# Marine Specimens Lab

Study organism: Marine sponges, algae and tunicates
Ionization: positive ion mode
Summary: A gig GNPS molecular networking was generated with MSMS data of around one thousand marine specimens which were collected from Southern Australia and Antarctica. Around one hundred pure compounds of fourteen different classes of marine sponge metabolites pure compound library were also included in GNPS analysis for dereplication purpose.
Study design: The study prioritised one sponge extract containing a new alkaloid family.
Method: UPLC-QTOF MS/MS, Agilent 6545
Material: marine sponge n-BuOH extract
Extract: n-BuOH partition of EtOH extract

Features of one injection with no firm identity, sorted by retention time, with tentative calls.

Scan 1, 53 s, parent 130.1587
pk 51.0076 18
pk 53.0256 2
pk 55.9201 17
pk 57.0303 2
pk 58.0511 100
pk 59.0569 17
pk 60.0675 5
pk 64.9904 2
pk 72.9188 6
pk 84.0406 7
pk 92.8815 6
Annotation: Best ion formula, uncertain: C8H20N+. Much of the strong signal is not assigned to this ion.

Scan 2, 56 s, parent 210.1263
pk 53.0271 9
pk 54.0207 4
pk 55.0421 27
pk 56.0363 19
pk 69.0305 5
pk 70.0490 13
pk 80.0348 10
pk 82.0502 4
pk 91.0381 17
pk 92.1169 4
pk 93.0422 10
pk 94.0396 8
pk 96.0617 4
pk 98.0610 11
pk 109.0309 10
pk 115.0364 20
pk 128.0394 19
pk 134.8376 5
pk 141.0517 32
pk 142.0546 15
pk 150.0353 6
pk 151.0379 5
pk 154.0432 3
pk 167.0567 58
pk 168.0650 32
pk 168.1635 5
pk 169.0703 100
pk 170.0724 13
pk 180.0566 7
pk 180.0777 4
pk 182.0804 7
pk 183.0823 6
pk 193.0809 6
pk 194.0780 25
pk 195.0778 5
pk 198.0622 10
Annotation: Ion formula C15H16N+; adduct and structure open. A better scan would help confirm this. Much of the strong signal is not assigned to this ion.

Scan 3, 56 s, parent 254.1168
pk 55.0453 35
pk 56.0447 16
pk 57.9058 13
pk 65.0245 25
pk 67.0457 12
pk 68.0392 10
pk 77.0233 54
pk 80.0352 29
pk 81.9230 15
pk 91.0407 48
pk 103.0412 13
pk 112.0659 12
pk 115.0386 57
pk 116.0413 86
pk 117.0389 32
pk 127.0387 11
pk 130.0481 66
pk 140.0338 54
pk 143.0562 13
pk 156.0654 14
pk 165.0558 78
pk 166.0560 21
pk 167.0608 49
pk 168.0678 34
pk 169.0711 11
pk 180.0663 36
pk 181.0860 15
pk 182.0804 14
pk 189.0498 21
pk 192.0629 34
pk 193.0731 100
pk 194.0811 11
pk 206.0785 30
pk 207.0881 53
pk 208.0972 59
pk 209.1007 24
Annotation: Ion formula C16H16NO2+; adduct and structure open. A better scan would help confirm this. Much of the strong signal is not assigned to this ion.

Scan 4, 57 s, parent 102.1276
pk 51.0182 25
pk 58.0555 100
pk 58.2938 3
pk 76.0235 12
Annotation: Ion formula C6H16N+; adduct and structure open. Much of the strong signal is not assigned to this ion.

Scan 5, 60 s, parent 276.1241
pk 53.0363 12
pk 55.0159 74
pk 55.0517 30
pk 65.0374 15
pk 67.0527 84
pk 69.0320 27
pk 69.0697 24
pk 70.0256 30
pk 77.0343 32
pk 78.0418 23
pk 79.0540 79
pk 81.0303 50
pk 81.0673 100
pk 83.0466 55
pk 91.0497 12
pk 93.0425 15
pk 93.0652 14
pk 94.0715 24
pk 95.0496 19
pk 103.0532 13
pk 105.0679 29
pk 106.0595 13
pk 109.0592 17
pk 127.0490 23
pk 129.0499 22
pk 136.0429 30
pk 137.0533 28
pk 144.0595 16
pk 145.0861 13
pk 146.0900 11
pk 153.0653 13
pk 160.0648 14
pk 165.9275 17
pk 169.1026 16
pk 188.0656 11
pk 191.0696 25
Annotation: By mass alone: 69.0697 C5H9+.

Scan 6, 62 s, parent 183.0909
pk 56.0525 4
pk 57.0322 6
pk 63.9984 3
pk 65.0378 3
pk 70.0664 4
pk 77.0367 7
pk 89.0394 3
pk 91.0573 5
pk 101.0579 3
pk 114.0449 16
pk 115.0540 68 C9H7+ (C3H4N2 lost)
pk 116.0584 11
pk 117.0588 14
pk 120.0625 11
pk 127.0512 7
pk 128.0635 12
pk 129.0654 27
pk 130.0757 3
pk 140.0500 17 C10H6N+ (C2H5N lost)
pk 141.0549 31
pk 142.0547 14
pk 142.0669 8
pk 144.0794 3
pk 154.0641 12 C11H8N+ (CH3N lost)
pk 154.0901 5
pk 166.0595 3
pk 167.0661 6
pk 168.0680 100
pk 169.0711 22
pk 170.0974 4
pk 181.0753 7
pk 183.0936 6 precursor
Annotation: [M+H]+ of C12H10N2, probably Harman, Cc1nccc2c1[nH]c1ccccc12. Class: Harmala alkaloids. A better scan would help confirm this.
Ranked candidates for C12H10N2 [M+H]+: Harman, Cc1nccc2c1[nH]c1ccccc12, p=0.76 | something else, p=0.24

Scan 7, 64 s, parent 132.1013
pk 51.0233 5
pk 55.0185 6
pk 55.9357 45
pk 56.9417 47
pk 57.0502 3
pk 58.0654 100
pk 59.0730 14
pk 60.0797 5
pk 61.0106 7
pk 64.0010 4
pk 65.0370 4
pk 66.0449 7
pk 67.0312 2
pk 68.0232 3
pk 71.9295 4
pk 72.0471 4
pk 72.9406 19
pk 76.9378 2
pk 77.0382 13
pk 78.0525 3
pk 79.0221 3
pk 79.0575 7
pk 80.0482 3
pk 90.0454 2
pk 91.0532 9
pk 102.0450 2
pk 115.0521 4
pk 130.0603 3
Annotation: Likely formula C6H13NO2 ([M+H]+, ion C6H14NO2+). Much of the strong signal is not assigned to this ion.

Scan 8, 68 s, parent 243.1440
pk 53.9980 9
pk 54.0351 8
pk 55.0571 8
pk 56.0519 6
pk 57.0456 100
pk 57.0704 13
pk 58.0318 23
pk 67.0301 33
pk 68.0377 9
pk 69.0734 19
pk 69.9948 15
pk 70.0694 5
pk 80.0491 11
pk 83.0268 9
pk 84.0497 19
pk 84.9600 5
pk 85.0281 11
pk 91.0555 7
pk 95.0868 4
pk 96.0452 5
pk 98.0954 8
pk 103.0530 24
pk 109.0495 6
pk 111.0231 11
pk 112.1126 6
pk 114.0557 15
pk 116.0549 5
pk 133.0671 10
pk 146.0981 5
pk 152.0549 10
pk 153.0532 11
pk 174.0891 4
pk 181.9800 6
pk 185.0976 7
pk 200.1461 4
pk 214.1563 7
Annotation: By mass alone: 114.0557 C5H8NO2+, 112.1126 C7H14N+, 98.0954 C6H12N+, 67.0301 C3H3N2+, 57.0704 C4H9+, 57.0456 C2H5N2+. Tentative formulas, best first: C10H19N4O3+ 0.13.

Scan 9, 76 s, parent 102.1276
pk 50.9642 8
pk 51.0215 37
pk 58.0655 100 C3H8N+ (C3H8 lost)
pk 78.1814 5
Annotation: Likely formula C6H15N ([M+H]+, ion C6H16N+). Class: Organonitrogen compounds.
Ranked candidates for C6H15N [M+H]+: Triethylamine, CCN(CC)CC, p=0.38 | 1,3-Dimethylbutylamine, CC(C)CC(C)N, p=0.11 | Dipropylamine, CCCNCCC, p=0.10 | N,N-dimethylbutylamine, CCCCN(C)C, p=0.06 | something else, p=0.35

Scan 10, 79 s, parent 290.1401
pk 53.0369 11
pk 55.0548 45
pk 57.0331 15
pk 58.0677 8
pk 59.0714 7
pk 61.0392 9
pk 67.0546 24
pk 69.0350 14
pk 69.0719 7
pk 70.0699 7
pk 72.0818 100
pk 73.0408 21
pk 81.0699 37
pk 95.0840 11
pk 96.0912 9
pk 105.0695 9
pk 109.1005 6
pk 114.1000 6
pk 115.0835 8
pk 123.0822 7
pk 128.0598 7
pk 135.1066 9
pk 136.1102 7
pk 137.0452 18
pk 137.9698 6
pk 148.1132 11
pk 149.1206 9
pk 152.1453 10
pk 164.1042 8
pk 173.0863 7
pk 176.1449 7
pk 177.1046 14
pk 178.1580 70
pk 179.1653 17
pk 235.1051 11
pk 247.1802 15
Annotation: By mass alone: 81.0699 C6H9+, 73.0408 C2H5N2O+, 72.0818 C4H10N+, 67.0546 C5H7+, 57.0331 C3H5O+, 55.0548 C4H7+.

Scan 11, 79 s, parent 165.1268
pk 51.0226 25 C4H3+ (C7H14O lost)
pk 53.0387 59 C4H5+ (C7H12O lost)
pk 55.0171 23 C3H3O+ (C8H14 lost)
pk 55.0551 100 C4H7+ (C7H10O lost)
pk 57.0697 16 C4H9+ (C7H8O lost)
pk 58.0653 20
pk 59.0736 9
pk 63.0224 11 C5H3+ (C6H14O lost)
pk 65.0379 27 C5H5+ (C6H12O lost)
pk 67.0537 23 C5H7+ (C6H10O lost)
pk 68.0494 9
pk 69.0329 19 C4H5O+ (C7H12 lost)
pk 69.0701 29 C5H9+ (C6H8O lost)
pk 70.0344 12
pk 70.0705 8
pk 77.0405 51
pk 78.0415 20
pk 79.0566 52
pk 81.0701 51 C6H9+ (C5H8O lost)
pk 82.0406 22
pk 83.0496 23 C5H7O+ (C6H10 lost)
pk 83.0598 17
pk 88.9836 11
pk 91.0537 33 C7H7+ (C4H10O lost)
pk 92.0567 18
pk 93.0681 18
pk 94.0440 9
pk 95.0491 29 C6H7O+ (C5H10 lost)
pk 95.0841 12 C7H11+ (C4H6O lost)
pk 96.0432 9
pk 104.0520 8
pk 106.0697 9
pk 107.0828 19
pk 116.0613 9
pk 120.0832 8
pk 139.0519 10
Annotation: Likely formula C11H16O ([M+H]+, ion C11H17O+). A better scan would help confirm this.
Ranked candidates for C11H16O [M+H]+: Jasmone, CCC=CCC1=C(C)CCC1=O, p=0.31 | 2-Methyl-3-(2-pentenyl)-2-cyclopenten-1-one, CCC=CCC1=C(C)C(=O)CC1, p=0.05 | 4-propylbicyclo[3.2.1]oct-2-en-8-one, CCCC1C=CC2CCC1C2=O, p=0.04 | something else, p=0.60

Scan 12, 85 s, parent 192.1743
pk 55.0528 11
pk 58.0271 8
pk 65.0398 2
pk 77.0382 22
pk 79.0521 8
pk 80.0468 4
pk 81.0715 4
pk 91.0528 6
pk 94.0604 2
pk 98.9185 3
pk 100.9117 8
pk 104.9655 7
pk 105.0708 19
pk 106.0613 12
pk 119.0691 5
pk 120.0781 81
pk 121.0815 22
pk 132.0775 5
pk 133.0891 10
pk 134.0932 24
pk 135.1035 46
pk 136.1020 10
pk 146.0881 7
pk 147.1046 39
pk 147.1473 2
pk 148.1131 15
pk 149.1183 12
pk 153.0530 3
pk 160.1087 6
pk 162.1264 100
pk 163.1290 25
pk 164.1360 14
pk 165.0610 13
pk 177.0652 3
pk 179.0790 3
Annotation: Ion formula C13H22N+; adduct and structure open.

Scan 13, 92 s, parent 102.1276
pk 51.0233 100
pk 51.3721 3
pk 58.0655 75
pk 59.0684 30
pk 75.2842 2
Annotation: Ion formula C6H16N+; adduct and structure open.

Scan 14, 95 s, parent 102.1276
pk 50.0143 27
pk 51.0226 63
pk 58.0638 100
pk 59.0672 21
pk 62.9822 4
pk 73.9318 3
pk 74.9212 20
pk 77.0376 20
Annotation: Likely formula C6H15N ([M+H]+, ion C6H16N+).

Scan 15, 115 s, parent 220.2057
pk 55.0534 80 C4H7+ (C11H19N lost)
pk 57.0349 27
pk 67.0550 57 C5H7+ (C10H19N lost)
pk 68.0575 13
pk 69.0716 31
pk 70.0654 15 C4H8N+ (C11H18 lost)
pk 77.0380 39 C6H5+ (C9H21N lost)
pk 78.9852 21
pk 79.0533 45 C6H7+ (C9H19N lost)
pk 80.0483 23 C5H6N+ (C10H20 lost)
pk 81.0723 20
pk 82.0401 18
pk 91.0538 100 C7H7+ (C8H19N lost)
pk 92.0615 31
pk 96.0812 20 C6H10N+ (C9H16 lost)
pk 106.0641 14 C7H8N+ (C8H18 lost)
pk 107.0856 19 C8H11+ (C7H15N lost)
pk 108.0823 13
pk 109.1008 27 C8H13+ (C7H13N lost)
pk 110.0962 15 C7H12N+ (C8H14 lost)
pk 115.0485 14
pk 117.0662 36
pk 119.0794 12
pk 121.0377 13
pk 128.0605 14
pk 134.0968 11 C9H12N+ (C6H14 lost)
pk 138.0656 21
pk 141.0649 47
pk 148.1109 10 C10H14N+ (C5H12 lost)
pk 151.1049 22
pk 153.0923 18
pk 160.0493 14
pk 163.1261 11
pk 167.0891 10
pk 178.1555 26
pk 181.0591 16
Annotation: Best ion formula, uncertain: C15H26N+.
